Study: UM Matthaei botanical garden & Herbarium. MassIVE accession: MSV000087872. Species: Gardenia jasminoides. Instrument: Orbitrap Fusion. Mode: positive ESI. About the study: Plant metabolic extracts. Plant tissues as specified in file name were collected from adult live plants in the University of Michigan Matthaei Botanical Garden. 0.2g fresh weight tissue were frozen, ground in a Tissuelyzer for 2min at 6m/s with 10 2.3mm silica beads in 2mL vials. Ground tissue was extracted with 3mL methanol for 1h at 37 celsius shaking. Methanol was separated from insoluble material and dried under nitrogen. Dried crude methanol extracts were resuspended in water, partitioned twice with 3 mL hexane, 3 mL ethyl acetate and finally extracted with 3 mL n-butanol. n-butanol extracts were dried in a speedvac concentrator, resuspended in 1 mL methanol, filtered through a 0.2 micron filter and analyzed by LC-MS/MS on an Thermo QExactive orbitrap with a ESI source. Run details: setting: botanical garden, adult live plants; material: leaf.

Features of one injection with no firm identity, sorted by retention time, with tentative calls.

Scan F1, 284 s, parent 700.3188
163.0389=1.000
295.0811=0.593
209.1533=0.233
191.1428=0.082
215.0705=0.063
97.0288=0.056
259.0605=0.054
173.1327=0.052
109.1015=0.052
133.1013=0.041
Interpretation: Likely formula C33H46O15 ([M+NH4]+, ion C33H50NO15+). (p = 0.80).
Annotated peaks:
- 295.0811 C14H15O7+
- 259.0605 C14H11O5+
- 215.0705 C13H11O3+
- 209.1533 C13H21O2+
- 191.1428 C13H19O+
- 173.1327 C13H17+
- 163.0389 C9H7O3+
- 133.1013 C10H13+
- 109.1015 C8H13+
- 97.0288 C5H5O2+

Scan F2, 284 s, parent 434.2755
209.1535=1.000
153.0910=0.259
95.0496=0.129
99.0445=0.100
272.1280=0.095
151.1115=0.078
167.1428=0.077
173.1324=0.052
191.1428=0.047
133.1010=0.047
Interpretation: Likely formula C21H36O8 ([M+NH4]+, ion C21H40NO8+). (p = 0.74).
Annotated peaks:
- 209.1535 C13H21O2+
- 191.1428 C13H19O+
- 173.1324 C13H17+
- 167.1428 C11H19O+
- 153.0910 C9H13O2+
- 151.1115 C10H15O+
- 133.1010 C10H13+
- 99.0445 C5H7O2+
- 95.0496 C6H7O+

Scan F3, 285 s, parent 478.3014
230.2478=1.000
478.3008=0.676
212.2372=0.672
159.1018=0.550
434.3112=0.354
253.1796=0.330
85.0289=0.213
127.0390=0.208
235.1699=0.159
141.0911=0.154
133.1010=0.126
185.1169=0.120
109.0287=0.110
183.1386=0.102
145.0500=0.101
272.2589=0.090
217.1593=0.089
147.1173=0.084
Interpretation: Composition C23H44NO9+; not identified further. A better scan would help confirm this. (p = 0.93).
Annotated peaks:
- 478.3008 C23H44NO9+ (precursor)
- 434.3112 C22H44NO7+ loss of CO2
- 272.2589 C16H34NO2+
- 253.1796 C15H25O3+
- 235.1699 C15H23O2+
- 230.2478 C14H32NO+
- 217.1593 C15H21O+
- 212.2372 C14H30N+
- 185.1169 C10H17O3+
- 183.1386 C11H19O2+
- 159.1018 C8H15O3+
- 147.1173 C11H15+
- 145.0500 C6H9O4+
- 141.0911 C8H13O2+
- 133.1010 C10H13+
- 127.0390 C6H7O3+
- 109.0287 C6H5O2+
- 85.0289 C4H5O2+

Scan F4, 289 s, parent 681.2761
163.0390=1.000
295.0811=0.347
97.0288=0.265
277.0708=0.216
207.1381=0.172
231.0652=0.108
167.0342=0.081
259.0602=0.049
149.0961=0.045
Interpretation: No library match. Ranked ion formulas (unconfirmed): C33H45O15+ (98% of fragment height). The first would be C33H44O15 as [M+H]+. Under C33H45O15+: main product ions: 295.0811 C14H15O7+, 277.0708 C14H13O6+, 259.0602 C14H11O5+, 231.0652 C13H11O4+, 207.1381 C13H19O2+, 167.0342 C8H7O4+, 163.0390 C9H7O3+, 149.0961 C10H13O+, 97.0288 C5H5O2+.

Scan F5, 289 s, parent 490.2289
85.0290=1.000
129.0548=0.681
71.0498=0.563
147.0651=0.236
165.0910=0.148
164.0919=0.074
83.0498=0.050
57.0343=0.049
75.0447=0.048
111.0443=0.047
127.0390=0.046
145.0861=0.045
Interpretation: [M+NH4]+ of C22H32O11; a weak lead is Eugenol rutinoside, C=CCc1ccc(OC2OC(COC3OC(C)C(O)C(O)C3O)C(O)C(O)C2O)c(OC)c1 or something close to it. (p = 0.52).
Annotated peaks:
- 165.0910 C10H13O2+
- 164.0919 C6H14NO4+
- 147.0651 C6H11O4+
- 145.0861 C7H13O3+
- 129.0548 C6H9O3+
- 127.0390 C6H7O3+
- 111.0443 C6H7O2+
- 85.0290 C4H5O2+
- 83.0498 C5H7O+
- 75.0447 C3H7O2+
- 71.0498 C4H7O+
- 57.0343 C3H5O+
Candidates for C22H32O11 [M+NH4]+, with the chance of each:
- Eugenol rutinoside, C=CCc1ccc(OC2OC(COC3OC(C)C(O)C(O)C3O)C(O)C(O)C2O)c(OC)c1 (0.35)
- something else (0.65)

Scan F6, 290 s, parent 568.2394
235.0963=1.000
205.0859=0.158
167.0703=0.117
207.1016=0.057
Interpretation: [M+NH4]+ of C27H34O12; a weak lead is Isoeucommin A, COc1cc(C2OCC3C(c4cc(OC)c(O)c(OC)c4)OCC23)ccc1OC1OC(CO)C(O)C(O)C1O or something close to it. Likely class: Lignan glycosides. (p = 0.52).
Annotated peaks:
- 235.0963 C13H15O4+
- 207.1016 C12H15O3+
- 205.0859 C12H13O3+
- 167.0703 C9H11O3+
Candidates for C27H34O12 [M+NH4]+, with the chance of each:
- Eucommin A, COc1cc(C2OCC3C(c4cc(OC)c(OC5OC(CO)C(O)C(O)C5O)c(OC)c4)OCC23)ccc1O (0.29)
- Isoeucommin A, COc1cc(C2OCC3C(c4cc(OC)c(O)c(OC)c4)OCC23)ccc1OC1OC(CO)C(O)C(O)C1O (0.06)
- something else (0.65)

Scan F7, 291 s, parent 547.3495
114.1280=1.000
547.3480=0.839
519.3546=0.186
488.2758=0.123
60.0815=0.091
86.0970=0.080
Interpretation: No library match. Ranked ion formulas (unconfirmed): C29H47N4O6+ (80% of fragment height). Mass differences fit CO to 519.3546, C3H9N to 488.2758. Fragments with one fitting formula: 114.1280 C7H16N+.

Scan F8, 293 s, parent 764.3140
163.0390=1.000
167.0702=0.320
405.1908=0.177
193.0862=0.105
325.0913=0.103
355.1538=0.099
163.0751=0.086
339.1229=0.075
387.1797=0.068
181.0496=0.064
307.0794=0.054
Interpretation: Likely formula C37H46O16 ([M+NH4]+, ion C37H50NO16+). A better scan would help confirm this. (p = 0.86).
Annotated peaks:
- 405.1908 C22H29O7+
- 387.1797 C22H27O6+
- 355.1538 C21H23O5+
- 339.1229 C20H19O5+
- 325.0913 C15H17O8+
- 193.0862 C11H13O3+
- 181.0496 C9H9O4+
- 167.0702 C9H11O3+
- 163.0751 C10H11O2+
- 163.0390 C9H7O3+
Candidates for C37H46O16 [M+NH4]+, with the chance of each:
- COc1cc(C(O)C(CO)Oc2c(OC)cc(C3Oc4c(OC)cc(C=CCO)cc4C3COC3OC(CO)C(O)C(O)C3O)cc2OC)ccc1O (0.10)
- something else (0.90)

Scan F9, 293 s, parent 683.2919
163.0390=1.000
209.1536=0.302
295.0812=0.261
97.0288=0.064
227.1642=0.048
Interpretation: Best ion formula, uncertain: C33H47O15+. (p = 0.79).
Annotated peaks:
- 295.0812 C14H15O7+
- 227.1642 C13H23O3+
- 209.1536 C13H21O2+
- 163.0390 C9H7O3+
- 97.0288 C5H5O2+

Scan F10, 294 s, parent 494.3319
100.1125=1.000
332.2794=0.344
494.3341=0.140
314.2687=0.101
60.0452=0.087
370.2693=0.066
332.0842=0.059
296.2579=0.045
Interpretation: Likely formula C24H47NO9 ([M+H]+, ion C24H48NO9+). Likely class: Fatty Acyls. A better scan would help confirm this. (p = 0.89).
Annotated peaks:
- 494.3341 C24H48NO9+ (precursor)
- 332.2794 C18H38NO4+ loss of C6H10O5
- 314.2687 C18H36NO3+ loss of C6H12O6
- 296.2579 C18H34NO2+ loss of C6H14O7
- 100.1125 C6H14N+
- 60.0452 C2H6NO+

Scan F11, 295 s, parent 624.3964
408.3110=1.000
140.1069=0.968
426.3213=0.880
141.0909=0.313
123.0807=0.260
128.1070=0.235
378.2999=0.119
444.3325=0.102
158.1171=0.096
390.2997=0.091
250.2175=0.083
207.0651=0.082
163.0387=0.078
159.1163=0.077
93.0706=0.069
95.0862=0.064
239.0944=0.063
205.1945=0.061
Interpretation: Best ion formula, uncertain: C30H58NO12+. (p = 0.51).
Annotated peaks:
- 444.3325 C24H46NO6+ loss of C6H12O6
- 426.3213 C24H44NO5+ loss of C6H14O7
- 250.2175 C16H28NO+
- 207.0651 C11H11O4+
- 205.1945 C15H25+
- 163.0387 C9H7O3+
- 159.1163 C12H15+
- 158.1171 C8H16NO2+
- 141.0909 C8H13O2+
- 140.1069 C8H14NO+
- 128.1070 C7H14NO+
- 123.0807 C8H11O+
- 95.0862 C7H11+
- 93.0706 C7H9+

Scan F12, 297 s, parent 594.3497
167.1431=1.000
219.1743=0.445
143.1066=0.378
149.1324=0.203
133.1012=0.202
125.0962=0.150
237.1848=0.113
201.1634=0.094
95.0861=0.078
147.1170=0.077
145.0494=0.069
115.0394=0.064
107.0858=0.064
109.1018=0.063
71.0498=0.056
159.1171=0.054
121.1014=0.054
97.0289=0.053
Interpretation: Best ion formula, uncertain: C28H52NO12+. A better scan would help confirm this. (p = 0.80).
Annotated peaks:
- 237.1848 C15H25O2+
- 219.1743 C15H23O+
- 201.1634 C15H21+
- 167.1431 C11H19O+
- 159.1171 C12H15+
- 149.1324 C11H17+
- 147.1170 C11H15+
- 145.0494 C6H9O4+
- 143.1066 C8H15O2+
- 133.1012 C10H13+
- 125.0962 C8H13O+
- 121.1014 C9H13+
- 115.0394 C5H7O3+
- 109.1018 C8H13+
- 107.0858 C8H11+
- 97.0289 C5H5O2+
- 95.0861 C7H11+
- 71.0498 C4H7O+

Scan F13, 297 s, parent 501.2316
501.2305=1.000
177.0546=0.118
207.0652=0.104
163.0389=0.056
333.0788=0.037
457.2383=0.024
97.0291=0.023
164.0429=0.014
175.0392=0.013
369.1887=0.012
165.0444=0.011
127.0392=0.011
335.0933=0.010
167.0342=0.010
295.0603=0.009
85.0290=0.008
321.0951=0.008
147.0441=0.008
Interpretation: Best ion formula, uncertain: C24H37O11+. A better scan would help confirm this. (p = 0.71).
Annotated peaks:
- 501.2305 C24H37O11+ (precursor)
- 207.0652 C11H11O4+
- 177.0546 C10H9O3+
- 175.0392 C10H7O3+
- 167.0342 C8H7O4+
- 163.0389 C9H7O3+
- 147.0441 C9H7O2+
- 127.0392 C6H7O3+
- 97.0291 C5H5O2+
- 85.0290 C4H5O2+

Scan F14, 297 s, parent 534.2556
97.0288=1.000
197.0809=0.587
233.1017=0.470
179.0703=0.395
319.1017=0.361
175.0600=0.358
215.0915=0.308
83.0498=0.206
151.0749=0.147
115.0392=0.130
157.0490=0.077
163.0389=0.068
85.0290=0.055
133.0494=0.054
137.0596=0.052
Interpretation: Likely formula C24H36O12 ([M+NH4]+, ion C24H40NO12+). (p = 0.78).
Annotated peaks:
- 319.1017 C13H19O9+
- 233.1017 C10H17O6+
- 215.0915 C10H15O5+
- 197.0809 C10H13O4+
- 179.0703 C10H11O3+
- 175.0600 C7H11O5+
- 163.0389 C9H7O3+
- 157.0490 C7H9O4+
- 151.0749 C9H11O2+
- 137.0596 C8H9O2+
- 133.0494 C5H9O4+
- 115.0392 C5H7O3+
- 97.0288 C5H5O2+
- 85.0290 C4H5O2+
- 83.0498 C5H7O+

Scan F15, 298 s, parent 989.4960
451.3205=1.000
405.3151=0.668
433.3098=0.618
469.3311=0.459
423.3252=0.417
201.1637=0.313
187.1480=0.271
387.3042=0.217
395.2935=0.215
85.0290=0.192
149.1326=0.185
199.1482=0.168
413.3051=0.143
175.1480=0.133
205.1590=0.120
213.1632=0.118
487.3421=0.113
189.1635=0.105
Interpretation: [M+H]+ of C48H76O21; a weak lead is CC1(C)CCC2(C(=O)OC3OC(CO)C(O)C(O)C3O)CCC3(C)C(=CCC4C5(C)CC(O)C(OC6OC(CO)C(O)C(OC7OC(C(=O)O)C(O)C(O)C7O)C6O)C(C)(CO)C5CCC43C)C2C1 or something close to it. Likely class: Prenol lipids. (p = 0.52).
Annotated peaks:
- 487.3421 C30H47O5+
- 469.3311 C30H45O4+
- 451.3205 C30H43O3+
- 433.3098 C30H41O2+
- 423.3252 C29H43O2+
- 413.3051 C27H41O3+
- 405.3151 C29H41O+
- 395.2935 C27H39O2+
- 387.3042 C29H39+
- 213.1632 C16H21+
- 205.1590 C14H21O+
- 201.1637 C15H21+
- 199.1482 C15H19+
- 189.1635 C14H21+
- 187.1480 C14H19+
- 175.1480 C13H19+
- 149.1326 C11H17+
- 85.0290 C4H5O2+

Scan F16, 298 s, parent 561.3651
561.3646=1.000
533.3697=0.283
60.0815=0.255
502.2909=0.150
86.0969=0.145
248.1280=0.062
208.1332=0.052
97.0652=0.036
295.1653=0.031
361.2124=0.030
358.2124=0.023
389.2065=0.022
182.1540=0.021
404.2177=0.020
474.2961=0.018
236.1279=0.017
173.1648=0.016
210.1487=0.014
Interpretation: Best ion formula, uncertain: C30H49N4O6+. (p = 0.73).
Annotated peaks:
- 561.3646 C30H49N4O6+ (precursor)
- 533.3697 C29H49N4O5+ loss of CO
- 502.2909 C27H40N3O6+ loss of C3H9N
- 474.2961 C26H40N3O5+ loss of C4H9NO
- 404.2177 C21H30N3O5+ loss of C9H19NO
- 389.2065 C21H29N2O5+ loss of C9H20N2O
- 361.2124 C20H29N2O4+
- 358.2124 C20H28N3O3+
- 295.1653 C15H23N2O4+
- 248.1280 C14H18NO3+
- 236.1279 C13H18NO3+
- 210.1487 C12H20NO2+
- 208.1332 C12H18NO2+
- 182.1540 C11H20NO+
- 173.1648 C9H21N2O+
- 97.0652 C6H9O+
- 86.0969 C5H12N+
- 60.0815 C3H10N+

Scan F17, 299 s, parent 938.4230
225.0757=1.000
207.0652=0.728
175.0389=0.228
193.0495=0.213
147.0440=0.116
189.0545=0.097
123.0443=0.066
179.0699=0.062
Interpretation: [2M+NH4]+ of C21H32O11; a weak lead is CCCCOC1C=C(CO)C2C(OC3OC(CO)C(O)C(O)C3O)OC=C(C(=O)OC)C12 or something close to it. Another ion of the same compound would help confirm this. (p = 0.51).
Annotated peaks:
- 225.0757 C11H13O5+
- 207.0652 C11H11O4+
- 193.0495 C10H9O4+
- 189.0545 C11H9O3+
- 179.0699 C10H11O3+
- 175.0389 C10H7O3+
- 147.0440 C9H7O2+
- 123.0443 C7H7O2+

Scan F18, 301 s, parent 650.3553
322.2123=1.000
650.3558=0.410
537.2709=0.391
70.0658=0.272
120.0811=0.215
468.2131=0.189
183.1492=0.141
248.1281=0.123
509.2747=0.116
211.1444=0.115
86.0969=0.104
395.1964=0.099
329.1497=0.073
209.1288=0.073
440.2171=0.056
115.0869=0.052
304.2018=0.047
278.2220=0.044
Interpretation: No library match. No formula scored well. Fragments with one fitting formula: 120.0811 C8H10N+, 115.0869 C5H11N2O+, 86.0969 C5H12N+. Often a marker: 120.0811 (phenylalanine immonium); isomers are possible.

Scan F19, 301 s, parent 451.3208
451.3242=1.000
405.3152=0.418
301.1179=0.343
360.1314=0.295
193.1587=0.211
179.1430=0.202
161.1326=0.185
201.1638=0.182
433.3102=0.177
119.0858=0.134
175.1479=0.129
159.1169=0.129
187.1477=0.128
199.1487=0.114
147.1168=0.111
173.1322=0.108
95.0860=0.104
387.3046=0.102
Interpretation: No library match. No formula scored well. Mass differences fit H2O to 433.3102, CH2O2 to 405.3152, CH2O2 + H2O to 387.3046. Fragments with one fitting formula: 173.1322 C13H17+, 161.1326 C12H17+, 159.1169 C12H15+, 147.1168 C11H15+, 119.0858 C9H11+, 95.0860 C7H11+.

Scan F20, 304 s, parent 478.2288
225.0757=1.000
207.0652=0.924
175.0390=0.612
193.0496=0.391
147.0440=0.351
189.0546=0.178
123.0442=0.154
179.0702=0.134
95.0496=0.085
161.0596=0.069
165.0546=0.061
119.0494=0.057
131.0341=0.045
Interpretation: [M+NH4]+ of C21H32O11; a weak lead is CCCCOC1C=C(CO)C2C(OC3OC(CO)C(O)C(O)C3O)OC=C(C(=O)OC)C12 or something close to it. Likely class: Prenol lipids. (p = 0.52).
Annotated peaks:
- 225.0757 C11H13O5+
- 207.0652 C11H11O4+
- 193.0496 C10H9O4+
- 189.0546 C11H9O3+
- 179.0702 C10H11O3+
- 175.0390 C10H7O3+
- 165.0546 C9H9O3+
- 161.0596 C10H9O2+
- 147.0440 C9H7O2+
- 131.0341 C5H7O4+
- 123.0442 C7H7O2+
- 119.0494 C8H7O+
- 95.0496 C6H7O+
Candidates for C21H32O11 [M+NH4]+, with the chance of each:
- CCCCOC1C=C(CO)C2C(OC3OC(CO)C(O)C(O)C3O)OC=C(C(=O)OC)C12 (0.13)
- CCCCOC1C=C(CO)C2C(OCC3OC(O)C(O)C(O)C3O)OC=C(C(=O)OC)C12 (0.09)
- CCCCOCC1=CC(O)C2C(C(=O)OC)=COC(OC3OC(CO)C(O)C(O)C3O)C12 (0.05)
- something else (0.73)

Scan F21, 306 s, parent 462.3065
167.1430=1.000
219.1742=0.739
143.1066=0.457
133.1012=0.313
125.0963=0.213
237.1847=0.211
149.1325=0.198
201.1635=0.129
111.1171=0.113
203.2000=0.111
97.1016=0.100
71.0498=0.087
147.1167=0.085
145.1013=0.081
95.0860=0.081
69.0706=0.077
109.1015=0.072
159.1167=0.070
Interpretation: Likely formula C23H40O8 ([M+NH4]+, ion C23H44NO8+). (p = 0.81).
Annotated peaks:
- 237.1847 C15H25O2+
- 219.1742 C15H23O+
- 203.2000 C12H27O2+
- 201.1635 C15H21+
- 167.1430 C11H19O+
- 159.1167 C12H15+
- 149.1325 C11H17+
- 147.1167 C11H15+
- 145.1013 C11H13+
- 143.1066 C8H15O2+
- 133.1012 C10H13+
- 125.0963 C8H13O+
- 111.1171 C8H15+
- 109.1015 C8H13+
- 97.1016 C7H13+
- 95.0860 C7H11+
- 71.0498 C4H7O+
- 69.0706 C5H9+

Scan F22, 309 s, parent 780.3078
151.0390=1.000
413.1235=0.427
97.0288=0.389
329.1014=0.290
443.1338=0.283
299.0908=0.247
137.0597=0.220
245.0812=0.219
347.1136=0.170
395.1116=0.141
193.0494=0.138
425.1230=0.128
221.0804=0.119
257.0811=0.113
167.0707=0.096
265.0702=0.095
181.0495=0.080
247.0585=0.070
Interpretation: Best ion formula, uncertain: C37H50NO17+. (p = 0.51).
Annotated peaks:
- 443.1338 C23H23O9+
- 425.1230 C23H21O8+
- 413.1235 C22H21O8+
- 395.1116 C22H19O7+
- 347.1136 C18H19O7+
- 329.1014 C18H17O6+
- 299.0908 C17H15O5+
- 265.0702 C13H13O6+
- 257.0811 C15H13O4+
- 245.0812 C14H13O4+
- 221.0804 C12H13O4+
- 193.0494 C10H9O4+
- 181.0495 C9H9O4+
- 167.0707 C9H11O3+
- 151.0390 C8H7O3+
- 137.0597 C8H9O2+
- 97.0288 C5H5O2+

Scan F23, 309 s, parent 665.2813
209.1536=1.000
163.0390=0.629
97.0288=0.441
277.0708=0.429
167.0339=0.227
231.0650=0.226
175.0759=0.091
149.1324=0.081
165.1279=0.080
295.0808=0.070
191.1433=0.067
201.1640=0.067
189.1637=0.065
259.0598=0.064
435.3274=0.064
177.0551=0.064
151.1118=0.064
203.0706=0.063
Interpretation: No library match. Ranked ion formulas (unconfirmed): C33H45O14+ (97% of fragment height). The first would be C33H44O14 as [M+H]+. Under C33H45O14+: peaks explained: 295.0808 C14H15O7+, 277.0708 C14H13O6+, 259.0598 C14H11O5+, 231.0650 C13H11O4+, 209.1536 C13H21O2+, 203.0706 C12H11O3+, 201.1640 C15H21+, 191.1433 C13H19O+, 189.1637 C14H21+, 177.0551 C10H9O3+, 175.0759 C11H11O2+, 167.0339 C8H7O4+, 165.1279 C11H17O+, 163.0390 C9H7O3+, 151.1118 C10H15O+, 149.1324 C11H17+, 97.0288 C5H5O2+.

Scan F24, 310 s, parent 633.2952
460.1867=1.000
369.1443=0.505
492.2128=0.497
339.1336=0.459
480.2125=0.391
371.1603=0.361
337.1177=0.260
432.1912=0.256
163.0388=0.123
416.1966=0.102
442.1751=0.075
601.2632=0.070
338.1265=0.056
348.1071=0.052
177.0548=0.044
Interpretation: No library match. Ranked ion formulas (unconfirmed): C35H47NaO7P+ (97% of fragment height).

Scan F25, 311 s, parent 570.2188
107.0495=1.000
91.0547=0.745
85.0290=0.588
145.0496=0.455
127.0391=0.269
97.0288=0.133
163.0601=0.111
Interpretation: [M+NH4]+ of C26H32O13; a weak lead is O=C(OCc1ccccc1)c1ccccc1OC1OC(COC2OC(CO)C(O)C(O)C2O)C(O)C(O)C1O or something close to it. (p = 0.52).
Annotated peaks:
- 163.0601 C6H11O5+
- 145.0496 C6H9O4+
- 127.0391 C6H7O3+
- 107.0495 C7H7O+
- 97.0288 C5H5O2+
- 91.0547 C7H7+
- 85.0290 C4H5O2+
Candidates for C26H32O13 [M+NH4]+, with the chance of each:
- O=C(OCc1ccccc1)c1ccccc1OC1OC(COC2OC(CO)C(O)C(O)C2O)C(O)C(O)C1O (0.18)
- something else (0.82)
